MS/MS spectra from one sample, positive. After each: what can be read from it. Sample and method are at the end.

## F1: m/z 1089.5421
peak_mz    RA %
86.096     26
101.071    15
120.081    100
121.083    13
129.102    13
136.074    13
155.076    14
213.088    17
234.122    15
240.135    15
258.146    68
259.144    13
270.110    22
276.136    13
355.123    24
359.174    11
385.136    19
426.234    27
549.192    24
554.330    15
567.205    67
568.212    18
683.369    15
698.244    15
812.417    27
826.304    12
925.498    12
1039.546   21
By mass alone: 120.081 C8H10N+, 101.071 C4H9N2O+, 86.096 C5H12N+. Commonly read as 120.081 (phenylalanine immonium), 86.096 (leucine or isoleucine immonium), though other structures fit. Formula: undetermined. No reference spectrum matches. Retention time: 5.1 min.

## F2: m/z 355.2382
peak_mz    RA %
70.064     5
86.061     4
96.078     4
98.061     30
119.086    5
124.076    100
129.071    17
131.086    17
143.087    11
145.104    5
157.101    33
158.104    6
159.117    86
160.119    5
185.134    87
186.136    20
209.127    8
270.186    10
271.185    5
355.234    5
Tentative composition C22H31N2O2+. Estimated probability 0.77. Retention time: 5.1 min.
Annotated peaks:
98.061: C5H8NO+
119.086: C9H11+
124.076: C7H10NO+
129.071: C10H9+
131.086: C10H11+
143.087: C11H11+
157.101: C12H13+
159.117: C12H15+
185.134: C14H17+
270.186: C18H24NO+ loss of C4H7NO

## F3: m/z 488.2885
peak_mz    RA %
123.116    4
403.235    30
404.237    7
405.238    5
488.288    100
Tentative composition C28H39N3NaO3+. A better scan would help confirm this. Estimated probability 0.71. Retention time: 5.2 min.
Annotated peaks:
403.235: C24H32N2NaO2+ loss of C4H7NO
488.288: C28H39N3NaO3+ (precursor)

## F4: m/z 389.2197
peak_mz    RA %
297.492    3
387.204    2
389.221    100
Tentative composition C23H30N2NaO2+. A better scan would help confirm this. Retention time: 5.4 min.

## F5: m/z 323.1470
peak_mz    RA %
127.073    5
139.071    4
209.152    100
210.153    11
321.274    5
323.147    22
Ion formula C15H24NaO6+; adduct and structure open. A better scan would help confirm this. Estimated probability 0.90. Retention time: 5.4 min.
Annotated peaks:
127.073: C5H12NaO2+
209.152: C11H22NaO2+
323.147: C15H24NaO6+ (precursor)

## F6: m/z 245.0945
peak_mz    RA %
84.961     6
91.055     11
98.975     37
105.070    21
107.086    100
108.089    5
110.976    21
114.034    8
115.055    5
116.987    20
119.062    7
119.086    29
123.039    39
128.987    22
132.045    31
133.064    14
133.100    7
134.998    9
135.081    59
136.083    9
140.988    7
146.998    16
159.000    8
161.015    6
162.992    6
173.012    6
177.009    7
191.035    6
By mass alone: 135.081 C9H11O+, 119.086 C9H11+, 115.055 C9H7+, 107.086 C8H11+, 105.070 C8H9+. Formula: undetermined. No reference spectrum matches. Retention time: 5.7 min.

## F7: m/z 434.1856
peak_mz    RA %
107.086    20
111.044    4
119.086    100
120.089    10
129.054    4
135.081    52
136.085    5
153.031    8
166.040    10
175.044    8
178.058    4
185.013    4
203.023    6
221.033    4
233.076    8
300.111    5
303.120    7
By mass alone: 135.081 C9H11O+, 119.086 C9H11+, 107.086 C8H11+. Formula: undetermined. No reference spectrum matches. Retention time: 5.8 min.

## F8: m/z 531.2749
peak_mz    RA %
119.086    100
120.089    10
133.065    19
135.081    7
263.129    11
By mass alone: 135.081 C9H11O+, 119.086 C9H11+. Formula: undetermined. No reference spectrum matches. Retention time: 5.8 min.

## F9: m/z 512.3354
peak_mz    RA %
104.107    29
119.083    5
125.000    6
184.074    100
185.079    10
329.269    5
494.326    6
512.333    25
Tentatively the lipid LPC 16:0;O (C24H50NO8P, [M+H]+). Estimated probability 0.96. Retention time: 6.0 min.
Annotated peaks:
104.107: C5H14NO+
125.000: C2H6O4P+
184.074: C5H15NO4P+
329.269: C19H37O4+
494.326: C24H49NO7P+ loss of H2O
512.333: C24H51NO8P+ (precursor)

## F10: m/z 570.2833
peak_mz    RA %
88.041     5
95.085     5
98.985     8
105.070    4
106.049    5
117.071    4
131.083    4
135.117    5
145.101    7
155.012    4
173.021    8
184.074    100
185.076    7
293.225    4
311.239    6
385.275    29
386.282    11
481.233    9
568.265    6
Probably LPS 22:6, C28H44NO9P, as [M+H]+. Estimated probability 0.81. Retention time: 6.2 min.
Annotated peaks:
95.085: C7H11+
98.985: H4O4P+
105.070: C8H9+
117.071: C9H9+
135.117: C10H15+
145.101: C11H13+
155.012: C3H8O5P+
173.021: C3H10O6P+
184.074: C5H15NO4P+
293.225: C15H34O3P+
311.239: C22H31O+
385.275: C25H37O3+
386.282: C21H41NO3P+

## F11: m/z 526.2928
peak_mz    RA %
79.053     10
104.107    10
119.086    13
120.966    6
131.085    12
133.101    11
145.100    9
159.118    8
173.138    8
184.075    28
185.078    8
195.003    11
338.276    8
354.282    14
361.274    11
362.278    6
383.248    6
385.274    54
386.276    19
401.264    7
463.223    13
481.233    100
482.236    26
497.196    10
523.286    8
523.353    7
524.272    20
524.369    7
Ion formula C27H45NO7P+; adduct and structure open. A better scan would help confirm this. Retention time: 6.2 min.

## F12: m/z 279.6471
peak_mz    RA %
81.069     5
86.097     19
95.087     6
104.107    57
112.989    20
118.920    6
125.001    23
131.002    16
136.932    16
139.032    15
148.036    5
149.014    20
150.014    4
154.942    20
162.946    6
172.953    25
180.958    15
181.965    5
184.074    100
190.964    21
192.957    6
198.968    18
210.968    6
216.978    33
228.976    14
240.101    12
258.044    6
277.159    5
Formula: undetermined. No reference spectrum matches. Retention time: 6.2 min.

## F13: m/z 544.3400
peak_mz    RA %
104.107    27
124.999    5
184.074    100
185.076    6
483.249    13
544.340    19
Probably LPC 20:4, C28H50NO7P, as [M+H]+. Estimated probability 0.88. Retention time: 6.3 min.
Annotated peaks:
104.107: C5H14NO+
124.999: C2H6O4P+
184.074: C5H15NO4P+
544.340: C28H51NO7P+ (precursor)

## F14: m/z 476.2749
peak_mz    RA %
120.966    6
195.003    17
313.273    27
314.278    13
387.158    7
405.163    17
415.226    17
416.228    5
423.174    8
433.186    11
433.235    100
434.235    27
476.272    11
Tentatively the lipid LPE 16:0 (C21H44NO7P, [M+Na]+). A better scan would help confirm this. Estimated probability 0.63. Retention time: 6.4 min.
Annotated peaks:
195.003: C3H9NaO6P+
313.273: C19H37O3+
433.235: C19H39NaO7P+ loss of C2H5N
476.272: C21H44NNaO7P+ (precursor)

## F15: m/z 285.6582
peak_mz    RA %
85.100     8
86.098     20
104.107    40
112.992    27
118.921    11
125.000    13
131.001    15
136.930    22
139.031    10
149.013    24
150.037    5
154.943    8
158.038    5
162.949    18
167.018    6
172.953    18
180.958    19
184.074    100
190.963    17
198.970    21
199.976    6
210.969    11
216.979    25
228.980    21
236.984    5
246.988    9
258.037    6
Likely inorganic or metal-containing ion. A better scan would help confirm this. Estimated probability 0.78. Retention time: 6.4 min.

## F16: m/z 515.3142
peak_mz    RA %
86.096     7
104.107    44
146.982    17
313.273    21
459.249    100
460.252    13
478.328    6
By mass alone: 104.107 C5H14NO+, 86.096 C5H12N+. Commonly read as 104.107 (choline), though other structures fit. Formula: undetermined. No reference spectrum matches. Retention time: 6.5 min.

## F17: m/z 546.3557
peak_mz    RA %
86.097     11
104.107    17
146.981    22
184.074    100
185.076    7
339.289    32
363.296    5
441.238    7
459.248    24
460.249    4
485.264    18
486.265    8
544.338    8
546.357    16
Ion C28H53NO7P+, likely [M+H]+ of C28H52NO7P; structure open. Estimated probability 0.95. Retention time: 6.5 min.
Annotated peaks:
86.097: C5H12N+
104.107: C5H14NO+
184.074: C5H15NO4P+
339.289: C21H39O3+
546.357: C28H53NO7P+ (precursor)

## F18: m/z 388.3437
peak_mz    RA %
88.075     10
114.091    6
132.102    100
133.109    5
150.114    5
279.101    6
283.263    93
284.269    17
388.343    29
Likely 2-[bis(2-hydroxyethyl)amino]ethyl hexadecanoate, CCCCCCCCCCCCCCCC(=O)OCCN(CCO)CCO or a close isomer (C22H45NO4, [M+H]+). Estimated probability 0.71. Retention time: 6.7 min.
Structure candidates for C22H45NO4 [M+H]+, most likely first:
2-[bis(2-hydroxyethyl)amino]ethyl hexadecanoate, CCCCCCCCCCCCCCCC(=O)OCCN(CCO)CCO: 71%
not listed: 29%
Annotated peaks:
88.075: C4H10NO+
114.091: C6H12NO+
132.102: C6H14NO2+
283.263: C18H35O2+
388.343: C22H46NO4+ (precursor)

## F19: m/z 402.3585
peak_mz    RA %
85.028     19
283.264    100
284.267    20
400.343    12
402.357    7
[M]+ of C23H48NO4; a weak lead is 2-hexadecanoyloxyethyl-bis(2-hydroxyethyl)-methylazanium, CCCCCCCCCCCCCCCC(=O)OCC[N+](C)(CCO)CCO or something close to it. Estimated probability 0.69. Retention time: 6.8 min.
Structure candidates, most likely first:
2-hexadecanoyloxyethyl-bis(2-hydroxyethyl)-methylazanium, CCCCCCCCCCCCCCCC(=O)OCC[N+](C)(CCO)CCO as [M]+: 69%
2-[2-[2-(methylamino)ethoxy]ethoxy]ethyl hexadecanoate, CCCCCCCCCCCCCCCC(=O)OCCOCCOCCNC as [M+H]+: 3%
not listed: 28%
Annotated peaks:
85.028: C4H5O2+
283.264: C18H35O2+
402.357: C23H48NO4+ (precursor)

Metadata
Source: Mus musculus
Acquired on: impact
Preparation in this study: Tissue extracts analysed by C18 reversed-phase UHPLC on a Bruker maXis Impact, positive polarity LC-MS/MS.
Run details: treatment: Candida colonization; method: C18 RP-UHPLC positive maXis Impact; material: vagina
Accession: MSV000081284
